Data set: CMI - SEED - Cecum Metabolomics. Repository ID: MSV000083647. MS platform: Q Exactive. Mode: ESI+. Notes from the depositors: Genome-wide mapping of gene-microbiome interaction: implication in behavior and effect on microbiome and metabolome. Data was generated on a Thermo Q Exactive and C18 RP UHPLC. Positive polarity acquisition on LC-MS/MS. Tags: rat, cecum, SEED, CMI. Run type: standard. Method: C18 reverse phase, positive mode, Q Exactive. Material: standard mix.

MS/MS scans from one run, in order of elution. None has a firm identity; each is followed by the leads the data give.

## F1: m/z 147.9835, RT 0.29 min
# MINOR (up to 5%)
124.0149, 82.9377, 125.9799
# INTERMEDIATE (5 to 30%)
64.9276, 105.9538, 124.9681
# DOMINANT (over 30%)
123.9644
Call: Reads as inorganic or metal-containing ion. (p = 0.80)

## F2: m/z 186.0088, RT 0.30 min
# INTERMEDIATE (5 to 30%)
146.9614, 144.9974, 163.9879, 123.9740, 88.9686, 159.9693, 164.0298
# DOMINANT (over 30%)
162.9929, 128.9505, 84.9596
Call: Reads as inorganic or metal-containing ion. (p = 0.65)

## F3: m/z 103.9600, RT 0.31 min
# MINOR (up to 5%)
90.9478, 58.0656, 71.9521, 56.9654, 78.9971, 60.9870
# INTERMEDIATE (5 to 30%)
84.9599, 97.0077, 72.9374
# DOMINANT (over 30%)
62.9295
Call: Reads as inorganic or metal-containing ion. (p = 0.80)

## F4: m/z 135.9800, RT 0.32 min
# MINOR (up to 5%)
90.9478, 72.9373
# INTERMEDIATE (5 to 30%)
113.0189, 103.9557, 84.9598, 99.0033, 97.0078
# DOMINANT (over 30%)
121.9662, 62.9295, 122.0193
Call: Reads as inorganic or metal-containing ion. (p = 0.65)

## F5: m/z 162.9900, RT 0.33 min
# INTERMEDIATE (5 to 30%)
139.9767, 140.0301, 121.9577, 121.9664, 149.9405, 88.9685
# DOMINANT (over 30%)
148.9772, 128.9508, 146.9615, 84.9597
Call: Reads as inorganic or metal-containing ion. (p = 0.65)

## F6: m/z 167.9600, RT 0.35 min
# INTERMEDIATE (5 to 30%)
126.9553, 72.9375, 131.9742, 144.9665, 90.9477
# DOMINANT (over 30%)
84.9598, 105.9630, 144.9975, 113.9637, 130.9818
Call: Reads as inorganic or metal-containing ion. (p = 0.80)

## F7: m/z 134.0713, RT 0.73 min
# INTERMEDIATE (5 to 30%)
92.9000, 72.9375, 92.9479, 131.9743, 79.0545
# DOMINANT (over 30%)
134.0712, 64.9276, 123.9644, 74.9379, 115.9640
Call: Best ion formula, uncertain: C7H8N3+. The call may need more than this one scan. Much of the strong signal is not assigned to this ion.

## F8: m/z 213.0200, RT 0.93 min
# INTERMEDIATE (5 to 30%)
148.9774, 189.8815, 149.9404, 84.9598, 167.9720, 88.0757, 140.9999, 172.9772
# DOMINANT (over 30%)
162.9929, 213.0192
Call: Reads as inorganic or metal-containing ion. A better scan would help confirm this. (p = 0.78)

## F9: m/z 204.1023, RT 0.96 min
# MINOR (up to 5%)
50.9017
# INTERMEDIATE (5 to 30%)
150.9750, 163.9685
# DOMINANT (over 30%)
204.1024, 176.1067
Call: Best ion formula, uncertain: C12H14NO2+. (p = 0.51).
Annotated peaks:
- 204.1024: C12H14NO2+ (precursor)
- 176.1067: C11H14NO+ (CO lost)

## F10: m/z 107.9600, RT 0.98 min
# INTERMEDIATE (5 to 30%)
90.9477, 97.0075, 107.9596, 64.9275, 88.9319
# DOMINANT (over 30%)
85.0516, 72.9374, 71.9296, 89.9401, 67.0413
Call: Reads as inorganic or metal-containing ion. (p = 0.80)

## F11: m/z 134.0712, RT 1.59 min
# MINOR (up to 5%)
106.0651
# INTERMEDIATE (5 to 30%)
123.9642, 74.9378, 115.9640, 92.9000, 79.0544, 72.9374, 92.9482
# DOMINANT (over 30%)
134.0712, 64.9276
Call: Best ion formula, uncertain: C7H8N3+. The call may need more than this one scan.

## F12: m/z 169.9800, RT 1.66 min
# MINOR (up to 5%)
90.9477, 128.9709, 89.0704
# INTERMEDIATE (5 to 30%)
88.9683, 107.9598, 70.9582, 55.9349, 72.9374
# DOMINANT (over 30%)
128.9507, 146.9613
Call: Reads as inorganic or metal-containing ion. (p = 0.80)

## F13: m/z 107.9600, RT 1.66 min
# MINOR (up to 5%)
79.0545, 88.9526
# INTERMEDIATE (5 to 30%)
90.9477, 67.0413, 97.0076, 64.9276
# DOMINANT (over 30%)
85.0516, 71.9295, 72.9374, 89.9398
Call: Reads as inorganic or metal-containing ion. (p = 0.80)

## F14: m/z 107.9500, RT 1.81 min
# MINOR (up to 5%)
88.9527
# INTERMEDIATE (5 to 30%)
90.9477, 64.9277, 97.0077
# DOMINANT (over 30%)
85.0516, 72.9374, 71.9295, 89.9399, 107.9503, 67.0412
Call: Reads as inorganic or metal-containing ion. (p = 0.80)

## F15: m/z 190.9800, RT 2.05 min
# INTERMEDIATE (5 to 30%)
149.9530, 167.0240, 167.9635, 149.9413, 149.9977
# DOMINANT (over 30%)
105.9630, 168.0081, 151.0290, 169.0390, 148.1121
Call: No confident formula. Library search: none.

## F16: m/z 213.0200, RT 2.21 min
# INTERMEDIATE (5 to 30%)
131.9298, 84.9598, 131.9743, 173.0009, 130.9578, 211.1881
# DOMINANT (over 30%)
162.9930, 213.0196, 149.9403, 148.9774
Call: Reads as inorganic or metal-containing ion. (p = 0.80)

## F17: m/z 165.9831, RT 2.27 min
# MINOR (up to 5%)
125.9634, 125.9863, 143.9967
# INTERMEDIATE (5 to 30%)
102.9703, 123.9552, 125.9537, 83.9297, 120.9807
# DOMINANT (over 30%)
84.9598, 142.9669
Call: Reads as inorganic or metal-containing ion. (p = 0.80)

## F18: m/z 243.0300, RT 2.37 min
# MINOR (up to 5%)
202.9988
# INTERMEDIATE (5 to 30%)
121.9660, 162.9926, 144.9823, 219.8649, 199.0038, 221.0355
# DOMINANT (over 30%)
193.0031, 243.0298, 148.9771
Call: Reads as metal adduct ion. (p = 0.58)

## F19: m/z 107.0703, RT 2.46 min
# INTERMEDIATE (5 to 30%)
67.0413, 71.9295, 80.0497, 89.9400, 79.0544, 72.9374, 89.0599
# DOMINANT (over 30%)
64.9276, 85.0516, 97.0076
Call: Best ion formula, uncertain: C4H11O3+. The call may need more than this one scan. Much of the strong signal is not assigned to this ion.

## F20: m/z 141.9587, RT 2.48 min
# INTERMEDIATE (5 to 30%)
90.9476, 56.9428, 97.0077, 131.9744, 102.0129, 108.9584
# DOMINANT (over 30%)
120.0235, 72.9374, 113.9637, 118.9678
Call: Reads as inorganic or metal-containing ion. (p = 0.80)

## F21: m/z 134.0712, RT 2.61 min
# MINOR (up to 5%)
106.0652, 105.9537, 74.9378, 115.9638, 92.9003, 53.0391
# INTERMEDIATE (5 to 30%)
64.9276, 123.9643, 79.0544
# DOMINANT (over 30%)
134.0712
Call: The ion is C7H8N3+.

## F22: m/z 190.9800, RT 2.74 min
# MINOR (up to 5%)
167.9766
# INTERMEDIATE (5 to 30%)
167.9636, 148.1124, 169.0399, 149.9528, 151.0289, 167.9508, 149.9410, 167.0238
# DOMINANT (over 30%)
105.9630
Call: Reads as inorganic or metal-containing ion. (p = 0.80)

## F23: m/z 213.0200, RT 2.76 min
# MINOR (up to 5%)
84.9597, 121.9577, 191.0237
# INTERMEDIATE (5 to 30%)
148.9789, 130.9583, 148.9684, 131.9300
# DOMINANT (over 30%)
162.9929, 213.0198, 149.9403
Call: Reads as inorganic or metal-containing ion. (p = 0.80)

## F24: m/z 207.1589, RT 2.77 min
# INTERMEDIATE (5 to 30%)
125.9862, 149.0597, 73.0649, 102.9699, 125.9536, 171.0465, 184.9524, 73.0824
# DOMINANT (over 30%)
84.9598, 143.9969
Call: Best ion formula, uncertain: C10H23O4+. The call may need more than this one scan. Much of the strong signal is not assigned to this ion.

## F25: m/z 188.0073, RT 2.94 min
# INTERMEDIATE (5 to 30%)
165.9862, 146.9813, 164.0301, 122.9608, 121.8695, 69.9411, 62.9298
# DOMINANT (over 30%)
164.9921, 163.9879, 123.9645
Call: Reads as inorganic or metal-containing ion. (p = 0.80)

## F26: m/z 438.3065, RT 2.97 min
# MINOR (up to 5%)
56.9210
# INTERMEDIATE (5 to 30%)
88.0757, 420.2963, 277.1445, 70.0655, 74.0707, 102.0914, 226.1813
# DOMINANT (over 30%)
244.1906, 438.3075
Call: Candidate ion formulas, none certain: C21H44NO8+, score 0.89. Under C21H44NO8+: fragment formulas: 420.2963 C21H42NO7+, 244.1906 C13H26NO3+, 102.0914 C5H12NO+, 88.0757 C4H10NO+, 70.0655 C4H8N+. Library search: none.

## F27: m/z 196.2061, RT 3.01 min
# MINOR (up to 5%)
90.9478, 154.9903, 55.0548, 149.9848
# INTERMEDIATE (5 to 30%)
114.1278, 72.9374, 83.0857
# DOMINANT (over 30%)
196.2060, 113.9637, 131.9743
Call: The ion is C13H26N+. Much of the strong signal is not assigned to this ion.

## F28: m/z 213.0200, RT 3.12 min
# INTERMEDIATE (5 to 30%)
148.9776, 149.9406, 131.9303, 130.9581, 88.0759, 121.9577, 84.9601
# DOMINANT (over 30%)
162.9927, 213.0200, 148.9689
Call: Reads as inorganic or metal-containing ion. (p = 0.80)

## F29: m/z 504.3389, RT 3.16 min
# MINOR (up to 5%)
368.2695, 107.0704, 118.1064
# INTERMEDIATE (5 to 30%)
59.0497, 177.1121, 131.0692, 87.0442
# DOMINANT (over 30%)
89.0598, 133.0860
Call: Tentatively CCOCCOCCOCCOCCOCCOCCOCCOCCOCCOCCO (C22H46O11, [M+NH4]+). Likely class: Organooxygen compounds. (p = 0.62).
Annotated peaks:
- 177.1121: C8H17O4+
- 133.0860: C6H13O3+
- 107.0704: C4H11O3+
- 89.0598: C4H9O2+
- 87.0442: C4H7O2+
- 59.0497: C3H7O+
Structure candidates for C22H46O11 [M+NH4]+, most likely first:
- 0.62 CCOCCOCCOCCOCCOCCOCCOCCOCCOCCOCCO
- 0.03 OCCOCCOCCOCCOCCCCOCCOCCOCCOCCOCCO
- 0.35 none of these

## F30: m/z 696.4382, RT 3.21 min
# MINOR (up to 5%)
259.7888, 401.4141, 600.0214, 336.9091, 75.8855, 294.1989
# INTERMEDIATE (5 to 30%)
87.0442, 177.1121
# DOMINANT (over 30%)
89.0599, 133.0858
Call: Likely HO-PEG15-OH, OCCOCCOCCOCCOCCOCCOCCOCCOCCOCCOCCOCCOCCOCCOCCO (C30H62O16, [M+NH4]+). Likely class: Organooxygen compounds. (p = 0.88).
Annotated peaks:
- 177.1121: C8H17O4+
- 133.0858: C6H13O3+
- 89.0599: C4H9O2+
- 87.0442: C4H7O2+
Structure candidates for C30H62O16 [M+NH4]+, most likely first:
- 0.88 HO-PEG15-OH, OCCOCCOCCOCCOCCOCCOCCOCCOCCOCCOCCOCCOCCOCCOCCO
- 0.12 none of these

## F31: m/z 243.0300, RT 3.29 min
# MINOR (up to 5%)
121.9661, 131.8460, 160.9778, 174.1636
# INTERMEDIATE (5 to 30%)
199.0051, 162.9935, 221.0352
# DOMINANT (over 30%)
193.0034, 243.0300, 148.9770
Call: Reads as metal adduct ion. (p = 0.58)

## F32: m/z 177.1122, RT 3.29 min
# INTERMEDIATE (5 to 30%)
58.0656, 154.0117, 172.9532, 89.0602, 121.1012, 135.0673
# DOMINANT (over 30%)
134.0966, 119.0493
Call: C8H17O4+; most likely C8H16O4 as [M+H]+. No structure assigned.

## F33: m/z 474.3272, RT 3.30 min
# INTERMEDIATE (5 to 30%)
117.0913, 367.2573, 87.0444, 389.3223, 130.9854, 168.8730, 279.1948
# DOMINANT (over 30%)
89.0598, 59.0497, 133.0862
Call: C21H48NO10+; most likely C21H44O10 as [M+NH4]+. No structure assigned. Likely class: Organooxygen compounds. (p = 0.85).
Annotated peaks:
- 133.0862: C6H13O3+
- 117.0913: C6H13O2+
- 89.0598: C4H9O2+
- 87.0444: C4H7O2+
- 59.0497: C3H7O+
Structure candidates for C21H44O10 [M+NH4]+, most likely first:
- 0.16 CC(CO)OCC(C)OCC(C)OCCOCCOCCOCCOCCOCCO (in silico)
- 0.04 CC(O)COC(C)COC(C)COCCOCCOCCOCCOCCOCCO (in silico)
- 0.80 none of these

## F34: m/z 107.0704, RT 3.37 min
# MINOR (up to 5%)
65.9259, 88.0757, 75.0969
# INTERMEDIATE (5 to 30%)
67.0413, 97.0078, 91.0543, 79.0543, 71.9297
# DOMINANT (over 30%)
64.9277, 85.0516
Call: Best ion formula, uncertain: C4H11O3+. The call may need more than this one scan. Much of the strong signal is not assigned to this ion.
